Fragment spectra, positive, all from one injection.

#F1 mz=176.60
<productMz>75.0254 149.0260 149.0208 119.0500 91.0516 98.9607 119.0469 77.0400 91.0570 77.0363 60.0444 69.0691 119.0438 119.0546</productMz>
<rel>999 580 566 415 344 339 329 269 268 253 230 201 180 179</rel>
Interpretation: Likely inorganic or metal-containing ion. This scan alone may not settle the call. Retention time: 774 s.

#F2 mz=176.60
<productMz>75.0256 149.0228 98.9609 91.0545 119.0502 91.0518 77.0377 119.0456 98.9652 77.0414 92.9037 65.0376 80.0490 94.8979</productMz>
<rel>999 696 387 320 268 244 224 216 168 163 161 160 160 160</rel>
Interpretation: Likely inorganic or metal-containing ion. This scan alone may not settle the call. Retention time: 775 s.

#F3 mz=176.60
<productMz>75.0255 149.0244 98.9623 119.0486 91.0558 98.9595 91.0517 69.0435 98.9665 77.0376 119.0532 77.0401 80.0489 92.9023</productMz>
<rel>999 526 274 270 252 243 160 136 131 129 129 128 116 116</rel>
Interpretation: Likely inorganic or metal-containing ion. This scan alone may not settle the call. Retention time: 776 s.

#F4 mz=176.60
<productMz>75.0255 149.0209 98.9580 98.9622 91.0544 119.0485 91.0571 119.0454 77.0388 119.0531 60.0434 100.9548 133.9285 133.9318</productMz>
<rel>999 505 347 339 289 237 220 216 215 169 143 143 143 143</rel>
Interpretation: Likely inorganic or metal-containing ion. This scan alone may not settle the call. Retention time: 776 s.

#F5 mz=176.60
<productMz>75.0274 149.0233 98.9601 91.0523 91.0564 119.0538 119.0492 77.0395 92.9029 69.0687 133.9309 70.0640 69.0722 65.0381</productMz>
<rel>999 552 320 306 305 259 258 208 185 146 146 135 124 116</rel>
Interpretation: Likely inorganic or metal-containing ion. This scan alone may not settle the call. Retention time: 777 s.

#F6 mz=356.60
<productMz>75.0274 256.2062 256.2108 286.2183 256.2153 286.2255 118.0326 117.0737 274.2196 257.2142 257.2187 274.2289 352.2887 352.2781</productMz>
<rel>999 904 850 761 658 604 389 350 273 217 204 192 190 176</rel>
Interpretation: No confident match or formula. Retention time: 778 s.

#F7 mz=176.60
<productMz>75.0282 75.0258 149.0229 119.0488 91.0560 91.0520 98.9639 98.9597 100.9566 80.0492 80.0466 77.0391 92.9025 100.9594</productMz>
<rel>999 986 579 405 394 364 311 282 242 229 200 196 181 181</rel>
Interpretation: Likely inorganic or metal-containing ion. This scan alone may not settle the call. Retention time: 779 s.

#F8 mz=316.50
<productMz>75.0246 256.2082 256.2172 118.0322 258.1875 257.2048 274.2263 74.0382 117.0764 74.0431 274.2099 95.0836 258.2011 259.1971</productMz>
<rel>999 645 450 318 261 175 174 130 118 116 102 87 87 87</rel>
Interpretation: No annotation. Retention time: 779 s.

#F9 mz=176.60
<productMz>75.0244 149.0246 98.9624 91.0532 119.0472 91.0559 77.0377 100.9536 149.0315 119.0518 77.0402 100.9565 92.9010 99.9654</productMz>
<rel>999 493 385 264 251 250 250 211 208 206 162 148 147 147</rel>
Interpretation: Likely inorganic or metal-containing ion. This scan alone may not settle the call. Retention time: 780 s.

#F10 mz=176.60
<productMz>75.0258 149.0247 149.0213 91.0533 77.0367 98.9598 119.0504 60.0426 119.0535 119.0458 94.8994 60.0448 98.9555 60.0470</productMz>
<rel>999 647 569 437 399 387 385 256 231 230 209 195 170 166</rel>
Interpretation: Likely inorganic or metal-containing ion. This scan alone may not settle the call. Retention time: 781 s.

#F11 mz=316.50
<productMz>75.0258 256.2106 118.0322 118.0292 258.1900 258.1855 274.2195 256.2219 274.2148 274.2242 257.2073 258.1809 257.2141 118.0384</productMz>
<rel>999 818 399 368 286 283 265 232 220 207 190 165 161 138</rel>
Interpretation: Unknown. Retention time: 781 s.

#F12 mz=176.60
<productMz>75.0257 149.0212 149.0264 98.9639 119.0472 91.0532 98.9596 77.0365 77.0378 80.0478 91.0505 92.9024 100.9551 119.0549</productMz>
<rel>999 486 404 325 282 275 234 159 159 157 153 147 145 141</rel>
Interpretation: Likely inorganic or metal-containing ion. This scan alone may not settle the call. Retention time: 782 s.

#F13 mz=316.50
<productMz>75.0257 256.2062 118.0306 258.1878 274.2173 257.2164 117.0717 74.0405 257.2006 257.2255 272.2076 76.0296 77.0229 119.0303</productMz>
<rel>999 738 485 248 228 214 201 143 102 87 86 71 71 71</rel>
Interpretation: Small ions: 77.0229 C2H5O3+. Retention time: 782 s.

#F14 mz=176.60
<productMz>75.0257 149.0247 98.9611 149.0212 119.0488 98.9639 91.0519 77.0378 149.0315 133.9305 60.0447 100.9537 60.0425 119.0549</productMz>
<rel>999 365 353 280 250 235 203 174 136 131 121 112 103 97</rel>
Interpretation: Likely inorganic or metal-containing ion. This scan alone may not settle the call. Retention time: 782 s.

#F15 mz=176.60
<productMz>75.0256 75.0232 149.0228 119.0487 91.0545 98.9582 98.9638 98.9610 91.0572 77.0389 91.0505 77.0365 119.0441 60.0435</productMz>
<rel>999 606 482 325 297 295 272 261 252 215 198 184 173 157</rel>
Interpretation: No confident match or formula. Retention time: 783 s.

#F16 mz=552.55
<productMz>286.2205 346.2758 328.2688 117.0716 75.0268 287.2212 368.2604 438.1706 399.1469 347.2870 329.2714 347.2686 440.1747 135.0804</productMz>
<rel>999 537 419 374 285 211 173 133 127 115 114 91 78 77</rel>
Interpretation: Small ions: 135.0804 C9H11O+. Retention time: 784 s.

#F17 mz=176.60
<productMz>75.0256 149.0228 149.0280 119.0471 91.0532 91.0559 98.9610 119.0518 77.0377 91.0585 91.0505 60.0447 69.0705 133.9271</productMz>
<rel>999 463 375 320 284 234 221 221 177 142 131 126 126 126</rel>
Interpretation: No confident match or formula. Retention time: 784 s.

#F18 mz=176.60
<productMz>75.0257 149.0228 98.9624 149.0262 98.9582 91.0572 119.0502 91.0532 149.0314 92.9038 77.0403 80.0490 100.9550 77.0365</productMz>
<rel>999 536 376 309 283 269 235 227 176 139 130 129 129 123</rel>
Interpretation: No annotation. Retention time: 785 s.

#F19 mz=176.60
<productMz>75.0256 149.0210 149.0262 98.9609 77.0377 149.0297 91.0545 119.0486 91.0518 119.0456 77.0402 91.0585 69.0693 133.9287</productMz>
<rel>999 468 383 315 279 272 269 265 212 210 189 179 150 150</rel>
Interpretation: Unassigned. Retention time: 786 s.

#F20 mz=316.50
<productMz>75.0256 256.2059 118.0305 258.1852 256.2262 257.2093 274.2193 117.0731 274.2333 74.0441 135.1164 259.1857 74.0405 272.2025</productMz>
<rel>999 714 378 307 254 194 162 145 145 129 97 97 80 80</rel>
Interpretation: No annotation. Retention time: 786 s.

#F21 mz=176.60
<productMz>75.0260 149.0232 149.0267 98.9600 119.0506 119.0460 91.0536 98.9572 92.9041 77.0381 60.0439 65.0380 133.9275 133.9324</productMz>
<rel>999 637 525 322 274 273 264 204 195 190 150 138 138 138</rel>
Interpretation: No annotation. Retention time: 787 s.

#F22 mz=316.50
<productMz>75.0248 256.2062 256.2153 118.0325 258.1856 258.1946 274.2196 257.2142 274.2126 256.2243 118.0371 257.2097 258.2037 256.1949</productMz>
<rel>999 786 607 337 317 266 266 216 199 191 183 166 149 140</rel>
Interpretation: Not annotated. Retention time: 787 s.

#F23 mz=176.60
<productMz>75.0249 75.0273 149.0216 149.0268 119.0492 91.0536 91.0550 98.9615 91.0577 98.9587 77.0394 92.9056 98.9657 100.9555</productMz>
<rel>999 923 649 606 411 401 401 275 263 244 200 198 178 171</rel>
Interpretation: No annotation. Retention time: 788 s.

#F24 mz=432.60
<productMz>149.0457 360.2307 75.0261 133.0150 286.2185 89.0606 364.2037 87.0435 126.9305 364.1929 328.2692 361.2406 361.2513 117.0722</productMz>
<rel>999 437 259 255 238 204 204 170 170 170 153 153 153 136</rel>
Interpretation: Small ions: 149.0457 C6H5N4O+. Retention time: 788 s.

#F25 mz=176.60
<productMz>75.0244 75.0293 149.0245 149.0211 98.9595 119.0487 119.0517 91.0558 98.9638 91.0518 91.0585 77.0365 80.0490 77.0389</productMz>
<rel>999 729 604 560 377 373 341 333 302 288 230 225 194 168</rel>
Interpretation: No annotation. Retention time: 789 s.

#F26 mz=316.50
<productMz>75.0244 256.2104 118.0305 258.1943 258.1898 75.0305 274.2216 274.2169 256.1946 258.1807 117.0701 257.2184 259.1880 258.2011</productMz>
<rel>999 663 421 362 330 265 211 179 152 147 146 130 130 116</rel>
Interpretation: Not annotated. Retention time: 789 s.

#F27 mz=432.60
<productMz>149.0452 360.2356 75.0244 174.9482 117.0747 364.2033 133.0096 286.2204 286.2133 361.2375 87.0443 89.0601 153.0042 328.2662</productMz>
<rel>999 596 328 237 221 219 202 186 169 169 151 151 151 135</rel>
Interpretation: Small ions: 89.0601 C4H9O2+, 87.0443 C4H7O2+. Possible markers: 89.0601 (polyethylene glycol unit). Retention time: 789 s.

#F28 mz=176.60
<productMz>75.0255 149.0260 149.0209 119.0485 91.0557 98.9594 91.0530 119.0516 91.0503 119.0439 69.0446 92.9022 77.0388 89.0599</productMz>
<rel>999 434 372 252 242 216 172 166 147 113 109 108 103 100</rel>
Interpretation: No annotation. Retention time: 789 s.

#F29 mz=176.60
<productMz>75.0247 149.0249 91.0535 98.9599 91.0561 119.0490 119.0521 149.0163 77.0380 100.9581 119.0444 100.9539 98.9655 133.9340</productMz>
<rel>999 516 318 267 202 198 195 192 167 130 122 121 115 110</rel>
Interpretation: Unassigned. Retention time: 790 s.

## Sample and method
Study organism: Water
Method: in-house method, reversed-phase LC-HRMS
Material: drinking water passive sampler extract
